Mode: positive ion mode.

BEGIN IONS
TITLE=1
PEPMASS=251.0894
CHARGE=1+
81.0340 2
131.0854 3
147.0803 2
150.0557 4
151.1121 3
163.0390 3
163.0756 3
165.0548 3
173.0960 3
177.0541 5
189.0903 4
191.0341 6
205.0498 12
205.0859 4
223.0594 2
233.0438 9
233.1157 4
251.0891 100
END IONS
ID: Ion formula probably C11H16NaO5+. This ion alone may not settle the call. tR 1.7 min.

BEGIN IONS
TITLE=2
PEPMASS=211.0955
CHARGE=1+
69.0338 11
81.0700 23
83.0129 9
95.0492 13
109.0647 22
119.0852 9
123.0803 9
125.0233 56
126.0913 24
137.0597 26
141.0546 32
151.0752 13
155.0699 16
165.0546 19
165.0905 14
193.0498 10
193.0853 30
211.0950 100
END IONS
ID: Neutral losses: H2O to 193.0853, CH2O2 to 165.0905, C2H6O to 165.0546, C2H4O2 to 151.0752. Low-mass fragments fit 155.0699 C8H11O3+, 141.0546 C7H9O3+, 137.0597 C8H9O2+, 125.0233 C6H5O3+, 123.0803 C8H11O+, 119.0852 C9H11+, 109.0647 C7H9O+, 95.0492 C6H7O+, 83.0129 C4H3O2+, 81.0700 C6H9+, 69.0338 C4H5O+. tR 1.7 min.

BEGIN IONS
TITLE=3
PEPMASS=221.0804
69.0338 100 C4H5O+
81.0337 11 C5H5O+
81.0697 5 C6H9+
91.0542 5 C7H7+
99.0440 59 C5H7O2+
105.0335 26 C7H5O+
119.0854 5 C9H11+
121.0648 6 C8H9O+
123.0440 5 C7H7O2+ loss of C5H6O2
161.0229 5 C9H5O3+ loss of C3H8O
165.0546 5 C9H9O3+ loss of C3H4O
175.0387 8 C10H7O3+ loss of C2H6O
175.0751 7 C11H11O2+ loss of CH2O2
189.0187 10
193.0496 19 C10H9O4+ loss of C2H4
193.0861 4 C11H13O3+ loss of CO
203.0338 46
221.0796 68 C12H13O4+ (precursor)
END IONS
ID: Ion formula probably C12H13O4+. This ion alone may not settle the call. Estimated probability 0.86. tR 1.8 min.

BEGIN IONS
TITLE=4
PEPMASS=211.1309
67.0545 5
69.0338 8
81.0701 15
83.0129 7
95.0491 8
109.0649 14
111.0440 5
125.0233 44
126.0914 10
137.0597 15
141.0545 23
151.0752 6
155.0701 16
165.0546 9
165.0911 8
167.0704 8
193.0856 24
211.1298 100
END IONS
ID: Ion formula probably C10H20NaO3+. This spectrum alone may not be enough to confirm it. tR 1.8 min.

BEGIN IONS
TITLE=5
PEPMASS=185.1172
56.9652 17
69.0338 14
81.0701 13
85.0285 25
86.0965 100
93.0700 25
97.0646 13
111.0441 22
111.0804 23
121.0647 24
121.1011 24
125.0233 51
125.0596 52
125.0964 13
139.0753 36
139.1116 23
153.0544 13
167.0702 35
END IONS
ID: Neutral losses: CH2O2 to 139.1116, C2H6O to 139.0753, C2H4O2 to 125.0964. Low-mass fragments fit 139.1116 C9H15O+, 125.0964 C8H13O+, 125.0596 C7H9O2+, 111.0804 C7H11O+, 111.0441 C6H7O2+, 97.0646 C6H9O+, 93.0700 C7H9+, 85.0285 C4H5O2+, 81.0701 C6H9+, 69.0338 C4H5O+. tR 1.8 min.

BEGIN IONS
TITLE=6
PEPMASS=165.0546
67.0546 20 C5H7+ loss of C4H2O3
81.0336 85 C5H5O+ loss of C4H4O2
91.0542 32 C7H7+ loss of C2H2O3
93.0698 20 C7H9+ loss of C2O3
95.0492 21 C6H7O+ loss of C3H2O2
105.0696 21
107.0491 44 C7H7O+ loss of C2H2O2
109.0284 88 C6H5O2+ loss of C3H4O
109.0648 45 C7H9O+ loss of C2O2
109.1011 25
119.0491 21 C8H7O+ loss of CH2O2
119.0855 58
123.0441 20 C7H7O2+ loss of C2H2O
123.0803 37
137.0596 21 C8H9O2+ loss of CO
137.0960 91
147.0804 32
165.0546 100 C9H9O3+ (precursor)
END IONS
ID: Ion formula C9H9O3+; adduct and structure open. Possibly formed in the source. Estimated probability 1.00. tR 1.9 min.

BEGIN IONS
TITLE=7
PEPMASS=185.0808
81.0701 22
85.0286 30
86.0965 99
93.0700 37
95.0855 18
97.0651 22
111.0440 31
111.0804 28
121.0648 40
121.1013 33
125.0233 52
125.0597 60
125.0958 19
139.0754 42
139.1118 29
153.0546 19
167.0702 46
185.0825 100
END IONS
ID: Neutral losses: H2O to 167.0702, CH2O2 to 139.0754, C2H4O2 to 125.0597, CH2O2 + H2O to 121.0648. Low-mass fragments fit 153.0546 C8H9O3+, 139.0754 C8H11O2+, 125.0958 C8H13O+, 125.0597 C7H9O2+, 125.0233 C6H5O3+, 121.0648 C8H9O+, 111.0804 C7H11O+, 111.0440 C6H7O2+, 97.0651 C6H9O+, 95.0855 C7H11+, 93.0700 C7H9+, 85.0286 C4H5O2+, 81.0701 C6H9+. tR 1.9 min.

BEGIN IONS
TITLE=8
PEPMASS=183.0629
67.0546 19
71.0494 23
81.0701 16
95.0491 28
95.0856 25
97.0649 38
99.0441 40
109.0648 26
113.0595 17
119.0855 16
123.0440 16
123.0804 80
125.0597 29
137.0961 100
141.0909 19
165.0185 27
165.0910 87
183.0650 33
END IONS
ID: Ion formula probably C7H12NaO4+. This ion alone may not settle the call. tR 1.9 min.

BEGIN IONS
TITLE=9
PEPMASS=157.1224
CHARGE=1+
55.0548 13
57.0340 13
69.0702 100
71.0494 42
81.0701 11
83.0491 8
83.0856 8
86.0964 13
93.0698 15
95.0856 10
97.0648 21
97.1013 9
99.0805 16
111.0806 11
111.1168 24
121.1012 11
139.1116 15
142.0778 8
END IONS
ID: Neutral losses: H2O to 139.1116, CH2O2 to 111.1168, C2H6O to 111.0806. Low-mass fragments fit 139.1116 C9H15O+, 111.1168 C8H15+, 111.0806 C7H11O+, 99.0805 C6H11O+, 97.1013 C7H13+, 97.0648 C6H9O+, 95.0856 C7H11+, 86.0964 C5H12N+, 83.0856 C6H11+, 83.0491 C5H7O+, 81.0701 C6H9+, 71.0494 C4H7O+, 69.0702 C5H9+. tR 1.9 min.

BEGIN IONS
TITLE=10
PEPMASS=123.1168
57.0704 4
67.0546 26 C5H7+ loss of C4H8
79.0544 17 C6H7+ loss of C3H8
81.0700 76 C6H9+ loss of C3H6
95.0491 100
95.0855 22 C7H11+ loss of C2H4
105.0445 4
123.1167 39 C9H15+ (precursor)
END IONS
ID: Ion formula C9H15+; adduct and structure open. Estimated probability 0.98. tR 1.9 min.

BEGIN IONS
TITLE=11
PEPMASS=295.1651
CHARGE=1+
86.0965 3
91.0540 4
96.0445 7 C5H6NO+
119.0489 5 C8H7O+
120.0806 5 C8H10N+
121.0646 4 C8H9O+
136.0756 100 C8H10NO+
150.0775 22
161.1079 6 C10H13N2+
221.0603 10
249.0562 9
295.1647 46 C15H23N2O4+ (precursor)
END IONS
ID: C15H23N2O4+; most likely C15H22N2O4 as [M+H]+. No structure assigned. Likely class: Carboxylic acids and derivatives. Estimated probability 0.96. tR 1.9 min.
Ranked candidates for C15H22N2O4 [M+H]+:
  H-Tyr-Ile-OH, CCC(C)C(NC(=O)C(N)Cc1ccc(O)cc1)C(=O)O, p=0.23
  H-Tyr-Leu-OH, CC(C)CC(NC(=O)C(N)Cc1ccc(O)cc1)C(=O)O, p=0.12
  other, p=0.65

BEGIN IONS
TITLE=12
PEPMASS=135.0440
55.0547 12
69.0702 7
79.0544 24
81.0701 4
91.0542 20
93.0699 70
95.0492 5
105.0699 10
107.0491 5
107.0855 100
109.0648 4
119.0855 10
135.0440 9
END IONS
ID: Ion formula C8H7O2+; adduct and structure open. Some main peaks are unassigned, so the spectrum may be mixed. tR 2.0 min.

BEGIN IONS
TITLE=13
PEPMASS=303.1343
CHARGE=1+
61.0289 3
81.0337 3
195.0916 95 C13H11N2+
207.0917 10 C14H11N2+ loss of C2H8O4
225.1027 5 C14H13N2O+ loss of C2H6O3
267.1123 4 C16H15N2O2+ loss of 2 H2O
285.1232 100 C16H17N2O3+ loss of H2O
303.1338 65 C16H19N2O4+ (precursor)
END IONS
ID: Tentatively Aspergillspin B, OCC(O)C(O)CC(O)c1nccc2c1[nH]c1ccccc12 (C16H18N2O4, [M+H]+). Likely class: Harmala alkaloids. Estimated probability 0.61. tR 2.1 min.
Ranked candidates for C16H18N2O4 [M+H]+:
  Aspergillspin B, OCC(O)C(O)CC(O)c1nccc2c1[nH]c1ccccc12, p=0.61
  other, p=0.39

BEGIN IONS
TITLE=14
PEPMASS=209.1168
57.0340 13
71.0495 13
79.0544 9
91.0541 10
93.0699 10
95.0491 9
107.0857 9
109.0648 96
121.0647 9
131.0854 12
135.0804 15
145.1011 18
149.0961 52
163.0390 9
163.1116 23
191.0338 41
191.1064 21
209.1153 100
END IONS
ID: Neutral losses: H2O to 191.1064, CH2O2 to 163.1116, C2H4O2 to 149.0961, CH2O2 + H2O to 145.1011. Low-mass fragments fit 163.1116 C11H15O+, 149.0961 C10H13O+, 145.1011 C11H13+, 135.0804 C9H11O+, 131.0854 C10H11+, 121.0647 C8H9O+, 109.0648 C7H9O+, 107.0857 C8H11+, 95.0491 C6H7O+, 93.0699 C7H9+, 91.0541 C7H7+, 79.0544 C6H7+, 71.0495 C4H7O+, 57.0340 C3H5O+. tR 2.1 min.

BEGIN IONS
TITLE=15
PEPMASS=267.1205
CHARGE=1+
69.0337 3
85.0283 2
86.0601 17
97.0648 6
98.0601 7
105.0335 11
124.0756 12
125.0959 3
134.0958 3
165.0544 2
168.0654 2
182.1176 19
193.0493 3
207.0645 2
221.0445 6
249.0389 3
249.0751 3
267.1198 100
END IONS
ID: Ion formula probably C12H20NaO5+. This ion alone may not settle the call. tR 2.1 min.

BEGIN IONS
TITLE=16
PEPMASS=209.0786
57.0333 7 C3H5O+
71.0494 9 C4H7O+
79.0544 6 C6H7+
91.0542 7 C7H7+
93.0699 7 C7H9+
95.0491 6 C6H7O+
107.0855 7 C8H11+
109.0648 68 C7H9O+
121.1010 6
131.0856 7
135.0804 11 C9H11O+ loss of H3NaO3
145.1012 11
149.0961 35
163.1117 14
173.0960 5
191.0339 18
191.1064 11
209.0786 100 C9H14NaO4+ (precursor)
END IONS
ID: C9H14NaO4+; most likely C9H14O4 as [M+Na]+. No structure assigned. This ion alone may not settle the call. Estimated probability 0.77. tR 2.1 min.

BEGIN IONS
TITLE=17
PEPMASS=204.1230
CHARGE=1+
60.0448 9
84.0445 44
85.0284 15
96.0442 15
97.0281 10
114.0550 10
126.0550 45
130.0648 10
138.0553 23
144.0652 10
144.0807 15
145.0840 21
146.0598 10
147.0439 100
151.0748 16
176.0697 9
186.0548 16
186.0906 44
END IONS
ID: Ion formula C9H18NO4+; adduct and structure open. This ion alone may not settle the call. tR 2.1 min.

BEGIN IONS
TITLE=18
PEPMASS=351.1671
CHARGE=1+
57.0339 2 C3H5O+
69.0337 3 C4H5O+
70.0655 5 C4H8N+
81.0337 5 C5H5O+
99.0439 2 C5H7O2+
114.0547 3 C5H8NO2+
116.0706 6 C5H10NO2+
140.0343 4 C6H6NO3+
159.0915 6 C10H11N2+
172.0868 18 C10H10N3+
173.0712 2 C10H9N2O+
190.0973 6 C10H12N3O+
217.1081 11 C11H13N4O+
218.0924 17 C11H12N3O2+
219.0771 5 C11H11N2O3+
334.1394 23 C16H20N3O5+ loss of NH3
335.1235 6
351.1656 100 C16H23N4O5+ (precursor)
END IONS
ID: Ion formula probably C16H23N4O5+. Estimated probability 0.72. tR 2.1 min.

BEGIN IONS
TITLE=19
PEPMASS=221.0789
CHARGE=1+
69.0338 73 C4H5O+
81.0337 8 C5H5O+
99.0441 44 C5H7O2+
105.0335 20 C7H5O+
119.0857 3
121.0651 3
147.0441 4 C9H7O2+ loss of CH7NaO2
147.0804 5 C10H11O+ loss of H3NaO3
161.0232 5
175.0391 9
175.0749 6
193.0495 11
193.0854 6
203.0338 100
203.0708 3
221.0793 79 C10H14NaO4+ (precursor)
END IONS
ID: Ion formula probably C10H14NaO4+. This ion alone may not settle the call. Estimated probability 0.80. tR 2.3 min.

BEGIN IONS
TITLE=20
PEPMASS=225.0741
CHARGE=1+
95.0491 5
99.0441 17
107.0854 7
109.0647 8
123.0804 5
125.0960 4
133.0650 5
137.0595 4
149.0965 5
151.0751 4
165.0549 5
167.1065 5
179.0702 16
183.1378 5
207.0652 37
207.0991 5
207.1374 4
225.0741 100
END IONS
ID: Ion formula probably C9H14NaO5+. This spectrum alone may not be enough to confirm it. tR 2.3 min.

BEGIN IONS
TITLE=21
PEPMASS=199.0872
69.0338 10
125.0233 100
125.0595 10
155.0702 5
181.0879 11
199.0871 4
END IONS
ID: Low-mass fragments fit 69.0338 C4H5O+. tR 2.3 min.

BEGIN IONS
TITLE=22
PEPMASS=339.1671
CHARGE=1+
162.1026 10 C9H12N3+
188.0818 23 C10H10N3O+
278.1500 7 C14H20N3O3+ loss of CH3NO2
296.1603 7 C14H22N3O4+ loss of HNCO
322.1397 100 C15H20N3O5+ loss of NH3
339.1655 30 C15H23N4O5+ (precursor)
END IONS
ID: C15H23N4O5+; most likely C15H22N4O5 as [M+H]+. No structure assigned. Estimated probability 0.72. tR 2.3 min.
Ranked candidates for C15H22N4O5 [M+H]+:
  Cc1cc2nc(NC(N)=O)n(CC(O)C(O)C(O)CO)c2cc1C (in silico), p=0.14
  other, p=0.86

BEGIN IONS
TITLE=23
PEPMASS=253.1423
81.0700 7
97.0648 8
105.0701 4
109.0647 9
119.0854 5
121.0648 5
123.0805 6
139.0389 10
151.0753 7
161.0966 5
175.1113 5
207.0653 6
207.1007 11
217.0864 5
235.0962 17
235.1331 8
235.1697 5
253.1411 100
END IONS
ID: Neutral losses: C2H6O to 207.1007. Low-mass fragments fit 151.0753 C9H11O2+, 139.0389 C7H7O3+, 123.0805 C8H11O+, 121.0648 C8H9O+, 119.0854 C9H11+, 109.0647 C7H9O+, 105.0701 C8H9+, 97.0648 C6H9O+, 81.0700 C6H9+. tR 2.4 min.

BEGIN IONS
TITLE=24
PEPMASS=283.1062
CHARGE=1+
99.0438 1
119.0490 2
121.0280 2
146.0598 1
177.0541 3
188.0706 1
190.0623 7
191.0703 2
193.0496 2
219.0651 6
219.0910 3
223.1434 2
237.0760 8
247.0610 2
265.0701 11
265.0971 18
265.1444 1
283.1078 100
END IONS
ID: Neutral losses: CH2O2 + H2O to 219.0910. Low-mass fragments fit 121.0280 C7H5O2+, 99.0438 C5H7O2+. tR 2.4 min.

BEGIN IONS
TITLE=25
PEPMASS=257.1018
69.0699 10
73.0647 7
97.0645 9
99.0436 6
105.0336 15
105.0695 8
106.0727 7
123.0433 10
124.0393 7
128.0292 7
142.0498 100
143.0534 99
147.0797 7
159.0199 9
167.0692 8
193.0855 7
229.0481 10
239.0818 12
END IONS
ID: Ion formula probably C12H17O6+. This ion alone may not settle the call. tR 2.4 min.

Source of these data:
Source given for the study: environmental samples
MS platform: Q Exactive
Method: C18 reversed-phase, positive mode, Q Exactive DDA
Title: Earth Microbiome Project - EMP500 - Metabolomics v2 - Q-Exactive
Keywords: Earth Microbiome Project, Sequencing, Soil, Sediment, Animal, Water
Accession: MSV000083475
